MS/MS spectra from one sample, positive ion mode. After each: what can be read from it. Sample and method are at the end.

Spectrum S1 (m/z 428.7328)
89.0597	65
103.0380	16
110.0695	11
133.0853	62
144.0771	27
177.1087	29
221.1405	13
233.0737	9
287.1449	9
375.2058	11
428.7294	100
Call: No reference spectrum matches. Formula: undetermined. Fragments with one fitting formula: 133.0853 C6H13O3+, 89.0597 C4H9O2+. Retention time: 3.7 min.

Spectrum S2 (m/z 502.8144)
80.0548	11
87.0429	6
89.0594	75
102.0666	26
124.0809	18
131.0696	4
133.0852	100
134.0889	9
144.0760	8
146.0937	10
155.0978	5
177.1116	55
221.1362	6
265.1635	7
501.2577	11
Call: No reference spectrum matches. Formula: undetermined. Fragments with one fitting formula: 144.0760 C5H10N3O2+, 133.0852 C6H13O3+, 89.0594 C4H9O2+. Retention time: 3.9 min.

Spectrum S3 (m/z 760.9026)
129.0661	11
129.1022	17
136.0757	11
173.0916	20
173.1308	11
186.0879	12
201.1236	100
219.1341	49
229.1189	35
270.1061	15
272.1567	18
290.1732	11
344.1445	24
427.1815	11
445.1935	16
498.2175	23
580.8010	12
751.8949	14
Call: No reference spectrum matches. Formula: undetermined. Fragments with one fitting formula: 173.0916 C7H13N2O3+, 136.0757 C8H10NO+, 129.1022 C6H13N2O+. Retention time: 3.7 min.

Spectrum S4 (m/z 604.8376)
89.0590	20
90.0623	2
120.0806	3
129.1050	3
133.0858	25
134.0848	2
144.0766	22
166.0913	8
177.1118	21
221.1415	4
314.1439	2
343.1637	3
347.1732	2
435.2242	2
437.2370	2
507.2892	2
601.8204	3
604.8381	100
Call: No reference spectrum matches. Formula: undetermined. Fragments with one fitting formula: 144.0766 C5H10N3O2+, 133.0858 C6H13O3+, 120.0806 C8H10N+, 89.0590 C4H9O2+. Retention time: 4.1 min.

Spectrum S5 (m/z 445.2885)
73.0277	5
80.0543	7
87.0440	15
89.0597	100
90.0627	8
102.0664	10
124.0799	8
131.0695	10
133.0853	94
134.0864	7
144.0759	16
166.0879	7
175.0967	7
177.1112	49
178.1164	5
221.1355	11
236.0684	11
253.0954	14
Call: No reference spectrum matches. Formula: undetermined. Fragments with one fitting formula: 144.0759 C5H10N3O2+, 133.0853 C6H13O3+, 131.0695 C6H11O3+, 102.0664 C3H8N3O+, 89.0597 C4H9O2+, 87.0440 C4H7O2+, 73.0277 C3H5O2+. Retention time: 3.8 min.

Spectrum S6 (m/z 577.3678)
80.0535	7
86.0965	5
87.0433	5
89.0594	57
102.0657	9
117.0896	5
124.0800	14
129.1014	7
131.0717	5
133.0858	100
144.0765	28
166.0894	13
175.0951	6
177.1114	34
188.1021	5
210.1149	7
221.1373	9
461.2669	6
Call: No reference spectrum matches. Formula: undetermined. Fragments with one fitting formula: 144.0765 C5H10N3O2+, 133.0858 C6H13O3+, 102.0657 C3H8N3O+, 89.0594 C4H9O2+, 87.0433 C4H7O2+. Retention time: 4.1 min.

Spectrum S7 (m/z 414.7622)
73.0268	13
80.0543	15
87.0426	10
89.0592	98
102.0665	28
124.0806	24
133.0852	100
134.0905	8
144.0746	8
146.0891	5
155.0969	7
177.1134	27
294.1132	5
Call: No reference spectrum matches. Formula: undetermined. Fragments with one fitting formula: 133.0852 C6H13O3+, 89.0592 C4H9O2+. Retention time: 3.7 min.

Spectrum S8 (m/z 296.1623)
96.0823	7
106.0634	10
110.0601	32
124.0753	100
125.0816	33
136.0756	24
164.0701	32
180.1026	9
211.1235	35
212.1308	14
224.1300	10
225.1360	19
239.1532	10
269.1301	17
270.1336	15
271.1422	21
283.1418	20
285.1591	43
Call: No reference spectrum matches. Formula: undetermined. Fragments with one fitting formula: 136.0756 C8H10NO+, 124.0753 C7H10NO+, 110.0601 C6H8NO+. Retention time: 4.1 min.

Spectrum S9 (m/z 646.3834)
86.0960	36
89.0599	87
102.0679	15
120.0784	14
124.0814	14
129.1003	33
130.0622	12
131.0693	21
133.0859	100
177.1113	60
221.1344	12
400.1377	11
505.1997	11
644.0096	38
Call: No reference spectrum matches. Formula: undetermined. Fragments with one fitting formula: 133.0859 C6H13O3+, 89.0599 C4H9O2+, 86.0960 C5H12N+. Retention time: 4.2 min.

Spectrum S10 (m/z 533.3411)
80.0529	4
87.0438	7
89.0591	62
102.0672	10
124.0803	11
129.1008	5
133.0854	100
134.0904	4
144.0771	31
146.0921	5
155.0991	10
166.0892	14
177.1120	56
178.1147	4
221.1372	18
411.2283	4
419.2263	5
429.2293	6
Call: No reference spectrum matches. Formula: undetermined. Fragments with one fitting formula: 133.0854 C6H13O3+, 89.0591 C4H9O2+, 87.0438 C4H7O2+. Retention time: 4.0 min.

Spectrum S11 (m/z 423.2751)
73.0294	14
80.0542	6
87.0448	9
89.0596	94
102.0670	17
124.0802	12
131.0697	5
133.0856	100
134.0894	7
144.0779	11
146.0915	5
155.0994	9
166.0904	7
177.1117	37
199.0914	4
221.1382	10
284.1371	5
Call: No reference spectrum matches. Ranked ion formulas (unconfirmed): C24H39O6+, score 0.36. Fragments with one fitting formula: 133.0856 C6H13O3+, 89.0596 C4H9O2+. Retention time: 3.7 min.

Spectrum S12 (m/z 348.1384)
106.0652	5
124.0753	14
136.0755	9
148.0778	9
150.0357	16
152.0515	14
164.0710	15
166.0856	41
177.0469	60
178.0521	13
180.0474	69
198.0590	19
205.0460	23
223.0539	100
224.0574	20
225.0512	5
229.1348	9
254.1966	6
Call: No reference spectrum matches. Formula: undetermined. Fragments with one fitting formula: 136.0755 C8H10NO+, 124.0753 C7H10NO+, 106.0652 C7H8N+. Retention time: 4.2 min.

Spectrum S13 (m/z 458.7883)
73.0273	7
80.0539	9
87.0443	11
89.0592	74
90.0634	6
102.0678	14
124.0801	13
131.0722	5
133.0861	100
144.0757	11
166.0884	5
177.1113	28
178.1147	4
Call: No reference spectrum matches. Formula: undetermined. Fragments with one fitting formula: 133.0861 C6H13O3+, 89.0592 C4H9O2+, 87.0443 C4H7O2+. Retention time: 3.8 min.

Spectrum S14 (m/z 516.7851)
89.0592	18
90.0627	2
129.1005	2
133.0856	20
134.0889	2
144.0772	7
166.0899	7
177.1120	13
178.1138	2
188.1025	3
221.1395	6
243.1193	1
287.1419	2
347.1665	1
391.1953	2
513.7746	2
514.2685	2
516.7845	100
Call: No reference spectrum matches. Formula: undetermined. Fragments with one fitting formula: 133.0856 C6H13O3+, 89.0592 C4H9O2+. Retention time: 3.9 min.

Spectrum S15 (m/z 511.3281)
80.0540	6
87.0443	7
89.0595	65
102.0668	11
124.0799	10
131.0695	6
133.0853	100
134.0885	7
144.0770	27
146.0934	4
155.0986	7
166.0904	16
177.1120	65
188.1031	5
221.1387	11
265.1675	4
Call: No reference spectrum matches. Formula: undetermined. Fragments with one fitting formula: 133.0853 C6H13O3+, 131.0695 C6H11O3+, 89.0595 C4H9O2+, 87.0443 C4H7O2+. Retention time: 3.9 min.

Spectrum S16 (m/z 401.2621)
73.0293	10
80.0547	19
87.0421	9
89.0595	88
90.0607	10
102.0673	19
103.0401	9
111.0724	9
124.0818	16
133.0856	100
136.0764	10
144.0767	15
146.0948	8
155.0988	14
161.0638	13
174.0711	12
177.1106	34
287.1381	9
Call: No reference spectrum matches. Formula: undetermined. Fragments with one fitting formula: 144.0767 C5H10N3O2+, 133.0856 C6H13O3+, 89.0595 C4H9O2+. Retention time: 3.7 min.

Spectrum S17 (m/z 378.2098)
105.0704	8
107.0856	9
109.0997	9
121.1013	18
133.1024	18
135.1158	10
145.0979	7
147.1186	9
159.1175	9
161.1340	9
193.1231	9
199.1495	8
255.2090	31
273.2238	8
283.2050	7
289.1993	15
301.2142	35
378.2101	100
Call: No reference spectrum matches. Formula: undetermined. Fragments with one fitting formula: 121.1013 C9H13+, 107.0856 C8H11+. Retention time: 4.4 min.

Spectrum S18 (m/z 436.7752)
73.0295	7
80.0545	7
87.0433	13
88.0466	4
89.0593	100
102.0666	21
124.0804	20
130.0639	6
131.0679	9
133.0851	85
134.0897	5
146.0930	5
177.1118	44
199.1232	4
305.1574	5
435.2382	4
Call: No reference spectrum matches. Formula: undetermined. Fragments with one fitting formula: 133.0851 C6H13O3+, 89.0593 C4H9O2+. Retention time: 3.8 min.

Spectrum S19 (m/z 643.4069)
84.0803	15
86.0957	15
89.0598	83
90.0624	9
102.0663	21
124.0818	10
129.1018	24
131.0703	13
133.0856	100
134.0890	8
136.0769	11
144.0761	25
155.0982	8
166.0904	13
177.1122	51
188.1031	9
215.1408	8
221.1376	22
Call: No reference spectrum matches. Formula: undetermined. Fragments with one fitting formula: 144.0761 C5H10N3O2+, 133.0856 C6H13O3+, 131.0703 C6H11O3+, 129.1018 C6H13N2O+, 102.0663 C3H8N3O+, 89.0598 C4H9O2+, 86.0957 C5H12N+, 84.0803 C5H10N+. Retention time: 4.2 min.

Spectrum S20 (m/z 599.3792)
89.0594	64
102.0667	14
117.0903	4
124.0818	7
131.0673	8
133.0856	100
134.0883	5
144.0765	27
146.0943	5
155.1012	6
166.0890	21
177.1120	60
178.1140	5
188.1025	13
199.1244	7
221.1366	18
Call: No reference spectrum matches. Formula: undetermined. Fragments with one fitting formula: 144.0765 C5H10N3O2+, 133.0856 C6H13O3+, 89.0594 C4H9O2+. Retention time: 4.1 min.

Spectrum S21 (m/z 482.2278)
86.0961	5	C5H12N+
124.0736	6
135.0666	7
152.0699	10	C8H10NO2+
180.0663	6
253.1372	8
271.1443	10	C16H19N2O2+
285.1205	5
299.1398	24
329.1470	11
330.1601	19	C21H20N3O+
331.1693	25	C23H23O2+
332.1685	8
358.1545	89	C24H22O3+•
359.1590	100	C19H23N2O5+
360.1639	30
361.1660	7
482.2286	10	C26H32N3O6+ precursor
Call: Likely formula C26H31N3O6 ([M+H]+, ion C26H32N3O6+). Class: Tetrapyrroles and derivatives. Retention time: 4.4 min.

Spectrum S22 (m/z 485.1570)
123.0163	20	C3H4N2NaO2+
175.0115	27
204.0755	18
208.0676	29
215.0418	8
216.0754	16
247.0433	97
248.0459	10
258.0475	12	C10H9N3NaO4+
300.0710	17
304.1039	59
305.0998	10
316.1023	7
357.1395	12	C15H20N5NaO4+•
360.0945	13
385.1274	7	C17H19FN4NaO4+
429.1194	10	C20H18FN4O6+
485.1570	100	C20H23FN6NaO6+ precursor
Call: Likely formula C20H23FN6O6 ([M+Na]+, ion C20H23FN6NaO6+). Class: Carboxylic acids and derivatives. Retention time: 4.2 min.
Possible structures for C20H23FN6O6 [M+Na]+ (probability): CC(=O)NNC(=O)C(=O)NC(C)(C)c1nc(C(=O)NCc2ccc(F)cc2)c(O)c(=O)n1C: 44% | not listed: 56%

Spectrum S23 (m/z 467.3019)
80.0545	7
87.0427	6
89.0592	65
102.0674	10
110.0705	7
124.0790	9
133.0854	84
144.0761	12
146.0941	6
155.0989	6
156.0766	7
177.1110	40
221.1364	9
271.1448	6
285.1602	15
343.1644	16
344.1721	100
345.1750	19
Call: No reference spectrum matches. Formula: undetermined. Fragments with one fitting formula: 156.0766 C6H10N3O2+, 144.0761 C5H10N3O2+, 133.0854 C6H13O3+, 110.0705 C5H8N3+, 89.0592 C4H9O2+. Retention time: 3.8 min.

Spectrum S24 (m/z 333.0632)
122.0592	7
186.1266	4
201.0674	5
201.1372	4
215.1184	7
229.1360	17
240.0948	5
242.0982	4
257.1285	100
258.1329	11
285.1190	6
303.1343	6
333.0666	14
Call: The ion is C12H14N4NaO4S+. This ion alone may not settle the call. Much of the strong signal is not assigned to this ion. Retention time: 3.8 min.

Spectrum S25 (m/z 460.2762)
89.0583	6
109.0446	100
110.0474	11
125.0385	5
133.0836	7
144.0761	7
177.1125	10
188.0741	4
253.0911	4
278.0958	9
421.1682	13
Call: Best ion formula, uncertain: C19H42NO11+. A better scan would help confirm this. Much of the strong signal is not assigned to this ion. Retention time: 4.2 min.

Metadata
Sample origin: Homo sapiens
MS platform: maXis
Preparation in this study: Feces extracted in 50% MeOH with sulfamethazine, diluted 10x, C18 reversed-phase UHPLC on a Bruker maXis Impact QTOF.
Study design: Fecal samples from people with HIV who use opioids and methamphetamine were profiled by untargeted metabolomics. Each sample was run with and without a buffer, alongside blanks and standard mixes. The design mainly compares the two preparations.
This injection: extract: 50% methanol; material: feces; clinical group: HIV infection with opioid and methamphetamine addiction; method: C18 RP-UHPLC, Bruker maXis Impact; treatment: with buffer
Project: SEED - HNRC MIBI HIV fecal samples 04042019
Tags: CMI, SEED, HIV, fecal, Human
